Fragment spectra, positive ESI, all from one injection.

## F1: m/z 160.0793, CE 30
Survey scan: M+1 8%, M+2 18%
{"peak_list": {"53.039": [0.06, "C4H5+"],"55.055": [0.05, "C4H7+"],"61.011": [0.14, "C2H5S+ (loss of C5H9NO)"],"65.006": [0.21, "CH5OS+ (loss of C6H9N)"],"67.054": [0.31, "C5H7+ (loss of C2H7NOS)"],"69.070": [0.33, "C5H9+ (loss of C2H5NOS)"],"70.065": [0.07, "C4H8N+ (loss of C3H6OS)"],"79.054": [0.13, "C6H7+ (loss of CH7NOS)"],"86.060": [0.05, "C4H8NO+ (loss of C3H6S)"],"95.049": [0.34, "C6H7O+ (loss of CH7NS)"],"96.081": [1.00, "C6H10N+ (loss of CH4OS)"],"105.045": 0.11,"115.058": [0.18, "C6H11S+ (loss of CH3NO)"],"142.996": 0.17,"160.079": [0.79, "C7H14NOS+ precursor"]}}
Call: Tentatively 6-methylsulfinylhexanenitrile, C[S+]([O-])CCCCCC#N (C7H13NOS, [M+H]+). Estimated probability 0.51. Retention 7.9 min.
Ranked candidates for C7H13NOS [M+H]+: 6-methylsulfinylhexanenitrile, C[S+]([O-])CCCCCC#N, p=0.51; 6-(methylthio)hexanenitrile oxide, CSCCCCCC#[N+][O-], p=0.07; something else, p=0.42

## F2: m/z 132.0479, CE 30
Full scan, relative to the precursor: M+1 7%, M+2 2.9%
{"peak_list": {"61.011": [1.00, "C2H5S+ (loss of C3H5NO)"],"68.050": [0.08, "C4H6N+ (loss of CH4OS)"],"72.045": [0.32, "C3H6NO+ (loss of C2H4S)"],"84.044": [0.08, "C4H6NO+ (loss of CH4S)"],"85.028": 0.04,"86.035": 0.06,"86.060": [0.06, "C4H8NO+ (loss of CH2S)"],"86.097": 0.09,"90.055": 0.26,"114.055": 0.07,"132.048": [0.08, "C5H10NOS+ precursor"]}}
Call: C5H10NOS+; most likely C5H9NOS as [M+H]+. No structure assigned. Estimated probability 0.75. Retention 7.9 min.
Ranked candidates for C5H9NOS [M+H]+: N-(2-sulfanylethyl)prop-2-enamide, C=CC(=O)NCCS, p=0.13; N-(methylsulfanylmethyl)prop-2-enamide, C=CC(=O)NCSC, p=0.09; something else, p=0.78

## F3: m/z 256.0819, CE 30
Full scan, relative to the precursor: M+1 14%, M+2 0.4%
{"peak_list": {"124.039": [1.00, "C6H6NO2+"],"133.050": [0.06, "C5H9O4+"]}}
Call: Likely ribosylnicotinic acid, O=C([O-])c1ccc[n+](C2OC(CO)C(O)C2O)c1 (C11H14NO6, [M]+). Likely class: Organooxygen compounds. Estimated probability 0.83. Retention 7.9 min.
Ranked candidates for C11H13NO6 [M]+: ribosylnicotinic acid, O=C([O-])c1ccc[n+](C2OC(CO)C(O)C2O)c1, p=0.83; something else, p=0.17

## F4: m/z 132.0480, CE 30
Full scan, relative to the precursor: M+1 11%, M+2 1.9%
{"peak_list": {"56.050": [0.19, "C3H6N+ (loss of C2H4OS)"],"60.045": [0.08, "C2H6NO+ (loss of C3H4S)"],"61.011": [1.00, "C2H5S+ (loss of C3H5NO)"],"68.050": [0.06, "C4H6N+ (loss of CH4OS)"],"72.045": [0.65, "C3H6NO+ (loss of C2H4S)"],"72.081": [0.05, "C4H10N+ (loss of COS)"],"84.044": [0.42, "C4H6NO+ (loss of CH4S)"],"85.029": 0.17,"86.096": 0.07,"114.055": 0.21}}
Call: C5H10NOS+; most likely C5H9NOS as [M+H]+. No structure assigned. Estimated probability 0.75. Retention 7.9 min.
Ranked candidates for C5H9NOS [M+H]+: N-(2-sulfanylethyl)prop-2-enamide, C=CC(=O)NCCS, p=0.13; N-(methylsulfanylmethyl)prop-2-enamide, C=CC(=O)NCSC, p=0.09; something else, p=0.78

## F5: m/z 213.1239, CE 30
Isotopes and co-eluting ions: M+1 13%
{"peak_list": {"70.065": [1.00, "C4H8N+"],"116.071": [0.27, "C5H10NO2+ (loss of C5H7NO)"],"213.124": [0.54, "C10H17N2O3+ precursor"]}}
Call: Likely Pro-Pro, O=C(O)C1CCCN1C(=O)C1CCCN1 or a close isomer (C10H16N2O3, [M+H]+). Likely class: Carboxylic acids and derivatives. Estimated probability 0.74. Retention 7.8 min.
Ranked candidates for C10H16N2O3 [M+H]+: Pro-Pro, O=C(O)C1CCCN1C(=O)C1CCCN1, p=0.74; something else, p=0.26

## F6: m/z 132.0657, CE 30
{"peak_list": {"56.050": [0.13, "C3H6N+ (loss of C2H4O3)"],"60.045": [0.10, "C2H6NO+ (loss of C3H4O2)"],"61.011": 1.00,"68.050": [0.11, "C4H6N+ (loss of CH2O2 + H2O)"],"72.045": [0.76, "C3H6NO+ (loss of C2H4O2)"],"84.045": [0.55, "C4H6NO+ (loss of CH4O2)"],"85.028": [0.22, "C4H5O2+ (loss of CH5NO)"],"86.060": [0.07, "C4H8NO+ (loss of CH2O2)"],"86.096": 0.09,"114.055": [0.32, "C5H8NO2+ (loss of H2O)"],"132.066": [0.43, "C5H10NO3+ precursor"]}}
Call: The ion is C5H10NO3+. Likely class: Organooxygen compounds. Estimated probability 1.00. The spectrum may be mixed. Retention 7.8 min.
Ranked candidates for C5H11NO4 [M+H-H2O]+: 3-amino-5-(hydroxymethyl)oxolane-2,4-diol, NC1C(O)OC(CO)C1O, p=0.24; 3-amino-2,4,5-trihydroxypentanal, NC(C(O)C=O)C(O)CO, p=0.12; 2-amino-3,4,5-trihydroxypentanal, NC(C=O)C(O)C(O)CO, p=0.05; 4-amino-4-deoxy-arabinopyranose, NC1COC(O)C(O)C1O, p=0.05; 5-(aminomethyl)oxolane-2,3,4-triol, NCC1OC(O)C(O)C1O, p=0.03; something else, p=0.51

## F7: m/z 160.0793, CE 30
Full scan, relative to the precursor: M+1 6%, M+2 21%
{"peak_list": {"53.039": [0.06, "C4H5+"],"55.055": [0.05, "C4H7+"],"61.011": [0.13, "C2H5S+ (loss of C5H9NO)"],"65.006": [0.21, "CH5OS+ (loss of C6H9N)"],"67.054": [0.29, "C5H7+ (loss of C2H7NOS)"],"69.070": [0.34, "C5H9+ (loss of C2H5NOS)"],"70.065": [0.06, "C4H8N+ (loss of C3H6OS)"],"79.054": [0.12, "C6H7+ (loss of CH7NOS)"],"95.049": [0.28, "C6H7O+ (loss of CH7NS)"],"96.081": [1.00, "C6H10N+ (loss of CH4OS)"],"105.045": 0.08,"115.058": [0.18, "C6H11S+ (loss of CH3NO)"],"142.996": 0.14,"160.079": [0.74, "C7H14NOS+ precursor"]}}
Call: Tentatively 6-methylsulfinylhexanenitrile, C[S+]([O-])CCCCCC#N (C7H13NOS, [M+H]+). Estimated probability 0.51. Retention 7.8 min.
Ranked candidates for C7H13NOS [M+H]+: 6-methylsulfinylhexanenitrile, C[S+]([O-])CCCCCC#N, p=0.51; 6-(methylthio)hexanenitrile oxide, CSCCCCCC#[N+][O-], p=0.07; something else, p=0.42

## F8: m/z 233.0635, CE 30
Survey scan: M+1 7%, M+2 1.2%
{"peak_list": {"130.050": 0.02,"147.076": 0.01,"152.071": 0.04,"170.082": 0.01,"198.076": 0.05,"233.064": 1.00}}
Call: Ion formula probably C7H14NaO7+. Another ion of the same compound would help confirm this. Retention 7.9 min.

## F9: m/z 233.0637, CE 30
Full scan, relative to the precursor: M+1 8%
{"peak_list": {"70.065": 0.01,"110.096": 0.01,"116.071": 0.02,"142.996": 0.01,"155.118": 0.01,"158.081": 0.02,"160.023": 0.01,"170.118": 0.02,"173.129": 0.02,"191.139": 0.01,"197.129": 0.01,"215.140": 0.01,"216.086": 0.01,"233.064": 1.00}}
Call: Fragments with one fitting formula: 70.065 C4H8N+. Retention 7.9 min.

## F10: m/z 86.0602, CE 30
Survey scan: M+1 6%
{"peak_list": {"58.065": [0.01, "C3H8N+ (loss of CO)"],"68.050": [0.01, "C4H6N+ (loss of H2O)"],"69.034": [0.05, "C4H5O+ (loss of NH3)"],"86.060": [1.00, "C4H8NO+ precursor"]}}
Call: [M+H]+ of C4H7NO; a weak lead is 2-Pyrrolidinone, OC1=NCCC1 or something close to it. Estimated probability 0.67. Retention 7.9 min.
Ranked candidates: 2-Pyrrolidinone, OC1=NCCC1 as [M+H]+, p=0.18; gamma-Aminobutyric acid, NCCCC(=O)O as [M+H-H2O]+, p=0.05; something else, p=0.77

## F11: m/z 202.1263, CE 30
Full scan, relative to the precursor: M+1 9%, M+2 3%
{"peak_list": {"56.050": [0.09, "C3H6N+"],"58.065": [0.03, "C3H8N+"],"65.006": [0.08, "CH5OS+"],"70.065": [0.09, "C4H8N+"],"79.054": [0.05, "C6H7+"],"81.070": [0.04, "C6H9+"],"82.065": [0.06, "C5H8N+"],"93.070": [0.14, "C7H9+"],"95.086": [0.04, "C7H11+"],"96.081": [0.05, "C6H10N+"],"114.055": 0.07,"121.101": [0.08, "C9H13+ (loss of CH7NOS)"],"138.055": 0.04,"138.128": [0.36, "C9H16N+ (loss of CH4OS)"],"156.066": 0.15,"184.061": 0.06,"185.093": 0.02,"202.126": [1.00, "C10H20NOS+ precursor"]}}
Call: Tentatively 9-methanesulfinylnonanenitrile, C[S+]([O-])CCCCCCCCC#N (C10H19NOS, [M+H]+). Likely class: Sulfoxides. Estimated probability 0.61. Retention 7.8 min.
Ranked candidates for C10H19NOS [M+H]+: 9-methanesulfinylnonanenitrile, C[S+]([O-])CCCCCCCCC#N, p=0.61; something else, p=0.39

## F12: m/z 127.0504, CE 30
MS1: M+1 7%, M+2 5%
{"peak_list": {"81.045": [1.00, "C4H5N2+ (loss of CH2O2)"],"127.050": [0.31, "C5H7N2O2+ precursor"]}}
Call: Likely 4-imidazoleacetic acid, O=C(O)Cc1cnc[nH]1 (C5H6N2O2, [M+H]+). Likely class: Azoles. Estimated probability 0.79. Retention 7.8 min.
Ranked candidates for C5H6N2O2 [M+H]+: 4-imidazoleacetic acid, O=C(O)Cc1cnc[nH]1, p=0.79; something else, p=0.21

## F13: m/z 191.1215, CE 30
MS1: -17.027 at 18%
{"peak_list": {"60.081": [0.16, "C3H10N+"],"62.021": 0.11,"73.028": 0.12,"86.068": 0.15,"124.038": 0.13,"129.037": 0.22,"145.142": 0.21,"146.064": [1.00, "C6H12NOS+ (loss of C2H7N)"],"173.101": 0.12}}
Call: Ion formula probably C8H19N2OS+. This scan alone may not settle the call. Estimated probability 0.87. Retention 7.8 min.
Ranked candidates for C8H18N2OS [M+H]+: prothiocarb, CCSC(=O)NCCCN(C)C, p=0.11; something else, p=0.89

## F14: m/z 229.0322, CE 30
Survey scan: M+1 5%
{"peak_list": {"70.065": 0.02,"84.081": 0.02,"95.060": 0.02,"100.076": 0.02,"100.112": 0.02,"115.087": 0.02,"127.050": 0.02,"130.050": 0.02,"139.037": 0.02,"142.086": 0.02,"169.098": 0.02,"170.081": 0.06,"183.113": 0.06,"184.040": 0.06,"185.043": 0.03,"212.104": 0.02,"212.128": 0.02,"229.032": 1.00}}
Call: Unassigned. Retention 7.8 min.

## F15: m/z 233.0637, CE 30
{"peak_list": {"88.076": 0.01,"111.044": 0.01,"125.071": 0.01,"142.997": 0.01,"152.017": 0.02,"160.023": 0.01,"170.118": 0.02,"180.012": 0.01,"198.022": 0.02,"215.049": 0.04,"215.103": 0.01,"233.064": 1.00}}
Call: The ion is C7H14NaO7+. This scan alone may not settle the call. Retention 7.8 min.

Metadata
Source: Arabidopsis thaliana
Instrument: Thermo Q Exactive HF hybrid Orbitrap
Material: plant tissue
Method: HILIC amide, positive mode
Study: Arabidopsis Nit1 knockout metabolomics
Accession: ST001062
